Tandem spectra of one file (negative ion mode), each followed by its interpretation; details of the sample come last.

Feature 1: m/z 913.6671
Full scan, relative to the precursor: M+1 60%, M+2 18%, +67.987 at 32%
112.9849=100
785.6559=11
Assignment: Tentative composition C48H95N2NaO10P-. This ion alone may not settle the call. RT = 13.4 min Collision energy 25.

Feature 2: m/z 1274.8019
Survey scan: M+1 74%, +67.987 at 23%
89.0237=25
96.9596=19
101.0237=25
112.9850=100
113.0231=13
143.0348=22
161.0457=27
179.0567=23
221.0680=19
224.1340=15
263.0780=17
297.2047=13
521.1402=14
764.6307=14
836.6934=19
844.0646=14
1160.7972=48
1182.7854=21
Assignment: Likely formula C62H115NO18 ([M+CF3COO]-, ion C64H115F3NO20-). This ion alone may not settle the call. Confidence 0.72. RT = 13.4 min Collision energy 25.
Peak assignments: 89.0237 = C3H5O3-; 112.9850 = C2F3O2-; 113.0231 = C3H4F3O-; 143.0348 = C6H7O4-; 161.0457 = C6H9O5-; 179.0567 = C6H11O6-; 221.0680 = C8H13O7-; 263.0780 = C10H15O8-; 764.6307 = C48H83F3O3-•; 1160.7972 = C63H113FO17-•

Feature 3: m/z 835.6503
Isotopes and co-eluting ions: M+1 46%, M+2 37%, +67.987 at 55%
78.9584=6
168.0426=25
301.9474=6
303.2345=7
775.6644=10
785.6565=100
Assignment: A weak lead: SM 41:1;O2, C46H93N2O6P, [M+Cl]-. This ion alone may not settle the call. Confidence 0.69. RT = 13.4 min Collision energy 25.
Peak assignments: 78.9584 = O3P-; 168.0426 = C4H11NO4P-; 303.2345 = C20H31O2-

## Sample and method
Organism or sample type: Homo sapiens
Mass spectrometer: ABI Sciex 6600 TripleTOF
Sample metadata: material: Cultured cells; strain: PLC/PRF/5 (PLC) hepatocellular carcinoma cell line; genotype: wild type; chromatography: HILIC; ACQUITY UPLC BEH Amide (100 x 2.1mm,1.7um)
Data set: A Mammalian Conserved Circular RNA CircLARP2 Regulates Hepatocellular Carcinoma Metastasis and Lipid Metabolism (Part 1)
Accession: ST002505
